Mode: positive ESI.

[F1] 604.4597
    119.0862,6 = C9H11+
    252.2571,8
    253.2160,30 = C16H29O2+
    270.2436,8 = C16H32NO2+
    334.2350,14
    334.2496,13
    352.2551,14
    544.4323,6
    569.4156,14
    586.4468,82 = C33H64NO5S+ (loss of H2O)
    586.4734,16
    587.3275,24
    587.3441,3
    604.4629,100 = C33H66NO6S+ precursor
Best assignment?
Likely CCCCCCCCC=CCCCCC(O)C(=O)NC(CS(=O)(=O)O)C(O)CCCCCCCCCCCCCC or a close isomer (C33H65NO6S, [M+H]+). Class: Fatty Acyls. Confidence 0.80. Retention 4.3 min.
Possible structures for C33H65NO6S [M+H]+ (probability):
  CCCCCCC=CCCC(O)C(=O)NC(CS(=O)(=O)O)C(O)CCCCCCCCCCCCCCCCCC, p=0.28
  CCCCCCCCC=CCCCCC(O)C(=O)NC(CS(=O)(=O)O)C(O)CCCCCCCCCCCCCC, p=0.17
  CCCCCCCCCCC=CCCCCCCCCC(O)C(=O)NC(CS(=O)(=O)O)C(O)CCCCCCCC, p=0.06
  CCCCCCCCCCCC=CCCCCCCCCC(O)C(=O)NC(CS(=O)(=O)O)C(O)CCCCCCC, p=0.03
  not listed, p=0.46

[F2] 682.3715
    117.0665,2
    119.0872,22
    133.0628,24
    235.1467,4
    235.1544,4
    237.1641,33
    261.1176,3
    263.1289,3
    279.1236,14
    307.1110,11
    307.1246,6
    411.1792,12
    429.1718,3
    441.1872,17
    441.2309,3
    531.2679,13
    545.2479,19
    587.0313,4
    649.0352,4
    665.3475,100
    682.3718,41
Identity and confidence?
Mass differences fit NH3 to 665.3475. Retention 4.3 min.

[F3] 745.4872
    163.1114,5 = C11H15O+
    203.1424,2
    219.1738,100 = C15H23O+
    672.3972,3
    728.4586,13 = C44H62N3O6+ (loss of NH3)
    745.4858,85 = C44H65N4O6+ precursor
What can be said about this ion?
Tentatively CC(C)(C)c1cc(Cn2c(=O)n(Cc3cc(C(C)(C)C)c(O)c(C(C)(C)C)c3)c(=O)n(Cc3cc(C(C)(C)C)c(O)c(C(C)(C)C)c3)c2=O)ccc1O (C44H61N3O6, [M+NH4]+). Class: Benzene and substituted derivatives. Confidence 0.67. Retention 4.3 min.
Possible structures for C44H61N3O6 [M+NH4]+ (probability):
  CC(C)(C)c1cc(Cn2c(=O)n(Cc3cc(C(C)(C)C)c(O)c(C(C)(C)C)c3)c(=O)n(Cc3cc(C(C)(C)C)c(O)c(C(C)(C)C)c3)c2=O)ccc1O, p=0.67
  not listed, p=0.33

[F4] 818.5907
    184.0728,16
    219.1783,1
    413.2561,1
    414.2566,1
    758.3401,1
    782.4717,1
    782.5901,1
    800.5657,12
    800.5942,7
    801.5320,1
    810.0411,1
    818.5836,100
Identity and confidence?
Best ion formula, uncertain: C44H85NO10P+. A better scan would help confirm this. Retention 4.3 min.

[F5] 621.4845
    253.2157,4 = C16H29O2+
    270.2413,3
    334.2404,15
    348.2554,4
    352.2517,5 = C17H38NO4S+
    586.4462,56 = C33H64NO5S+ (loss of H2O + NH3)
    604.4581,100 = C33H66NO6S+ (loss of NH3)
    621.4785,3
Identity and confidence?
[M+NH4]+ of C33H65NO6S; a weak lead is CCCCCCCCC=CCCCCC(O)C(=O)NC(CS(=O)(=O)O)C(O)CCCCCCCCCCCCCC or something close to it. Class: Fatty Acyls. Confidence 0.55. Retention 4.4 min.
Possible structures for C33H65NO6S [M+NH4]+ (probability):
  CCCCCCCCC=CCCCCC(O)C(=O)NC(CS(=O)(=O)O)C(O)CCCCCCCCCCCCCC, p=0.55
  CC(C)CCCCCCCCCCCCC(O)C(CS(=O)(=O)O)NC(=O)C(=O)CCCCCCCCCCC(C)C, p=0.08
  not listed, p=0.37

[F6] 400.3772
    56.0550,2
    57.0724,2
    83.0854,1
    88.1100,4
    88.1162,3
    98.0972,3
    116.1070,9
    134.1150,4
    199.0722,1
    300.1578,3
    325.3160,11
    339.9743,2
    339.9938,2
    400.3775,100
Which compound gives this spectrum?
Best ion formula, uncertain: C24H50NO3+. A better scan would help confirm this. Retention 4.4 min.

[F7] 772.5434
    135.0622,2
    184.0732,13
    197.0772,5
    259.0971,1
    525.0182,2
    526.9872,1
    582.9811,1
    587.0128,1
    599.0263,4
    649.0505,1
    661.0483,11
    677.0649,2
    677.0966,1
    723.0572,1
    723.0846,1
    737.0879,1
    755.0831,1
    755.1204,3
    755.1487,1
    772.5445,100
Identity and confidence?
Tentatively the lipid PC 34:3;O (C42H78NO9P, [M+H]+). Retention 4.4 min.

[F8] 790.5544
    184.0732,36 = C5H15NO4P+
    400.3766,3 = C24H50NO3+
    537.3449,1
    550.3498,1
    650.4332,2
    662.4340,1
    702.4672,2 = C37H69NO9P+ (loss of C5H12O)
    754.5349,4 = C42H77NO8P+ (loss of 2 H2O)
    756.5503,27
    772.5432,34 = C42H79NO9P+ (loss of H2O)
    790.5544,100 = C42H81NO10P+ precursor
Annotation?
Best ion formula, uncertain: C42H81NO10P+. Confidence 0.69. Retention 4.4 min.

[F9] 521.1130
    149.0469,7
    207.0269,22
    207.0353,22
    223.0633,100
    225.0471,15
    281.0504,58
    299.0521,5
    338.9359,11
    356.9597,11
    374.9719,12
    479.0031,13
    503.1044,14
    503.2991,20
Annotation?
Reads as siloxane background ion. Confidence 0.95. Retention 4.5 min.

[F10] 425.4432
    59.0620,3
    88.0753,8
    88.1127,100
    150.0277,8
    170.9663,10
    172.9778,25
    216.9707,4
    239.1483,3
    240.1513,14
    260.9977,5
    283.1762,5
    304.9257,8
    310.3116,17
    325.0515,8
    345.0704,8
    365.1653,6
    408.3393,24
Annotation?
Low-mass fragments fit 88.1127 C5H14N+, 88.0753 C4H10NO+. Candidate ion formulas, none certain: C27H57N2O+ 0.18. Retention 4.6 min.

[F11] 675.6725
    97.1093,2
    128.1021,3
    184.0703,8
    212.2013,2
    226.2115,3
    268.2638,2
    303.2985,6 = C17H39N2O2+
    321.3141,12 = C22H41O+
    337.2570,3
    338.2893,8
    338.3409,100 = C22H44NO+
    615.4108,6
    675.6777,22 = C44H87N2O2+ precursor
What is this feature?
Composition C44H87N2O2+; not identified further. A better scan would help confirm this. Confidence 0.95. Retention 4.6 min.

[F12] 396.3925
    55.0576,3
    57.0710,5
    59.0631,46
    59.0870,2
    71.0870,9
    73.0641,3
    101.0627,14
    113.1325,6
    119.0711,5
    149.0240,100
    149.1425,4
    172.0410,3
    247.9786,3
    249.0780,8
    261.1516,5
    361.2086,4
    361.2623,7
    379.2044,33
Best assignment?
Low-mass fragments fit 113.1325 C8H17+, 57.0710 C4H9+. Retention 4.6 min.

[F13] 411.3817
    57.0720,5
    67.0626,11
    69.0732,3
    71.0851,5 = C5H11+
    81.0721,3
    88.1147,8
    109.1013,81 = C8H13+
    113.1295,3
    116.0794,5
    127.1123,23 = C8H15O+
    149.0217,25
    150.0281,17
    151.0270,4
    167.0340,5
    168.0347,3
    351.2612,2
    369.2528,2
    380.2134,2
    393.3672,11
    394.2932,9
    411.3801,100 = C26H51O3+ precursor
Annotation?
Best ion formula, uncertain: C26H51O3+. A better scan would help confirm this. Confidence 0.83. Retention 4.6 min.

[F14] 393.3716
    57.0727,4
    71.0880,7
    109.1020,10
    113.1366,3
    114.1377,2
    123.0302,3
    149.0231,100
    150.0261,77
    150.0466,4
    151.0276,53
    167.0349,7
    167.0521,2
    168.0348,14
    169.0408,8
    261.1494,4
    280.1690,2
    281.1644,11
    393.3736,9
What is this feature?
Best ion formula, uncertain: C26H49O2+. Another ion of the same compound would help confirm this. Some main peaks are unassigned, so the spectrum may be mixed. Retention 4.7 min.

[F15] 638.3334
    215.1423,2
    223.0517,6 = C11H12O3P+
    271.2051,6 = C19H27O+
    279.1139,8
    335.1767,10
    397.0597,3
    453.1218,13 = C21H27O7P2+
    509.1830,37 = C25H35O7P2+
    565.2455,33 = C29H43O7P2+ (loss of C4H11N)
    621.3066,100 = C33H51O7P2+ (loss of NH3)
    638.3333,13 = C33H54NO7P2+ precursor
What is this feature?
Best ion formula, uncertain: C33H54NO7P2+. Confidence 0.59. Retention 4.7 min.
Possible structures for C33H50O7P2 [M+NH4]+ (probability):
  CC(C)(C)c1ccc(OP2OCC3(CO2)COP(=O)(Oc2ccc(C(C)(C)C)cc2C(C)(C)C)OC3)c(C(C)(C)C)c1, p=0.39
  not listed, p=0.61

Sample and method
Run type: pooled QC
Dataset: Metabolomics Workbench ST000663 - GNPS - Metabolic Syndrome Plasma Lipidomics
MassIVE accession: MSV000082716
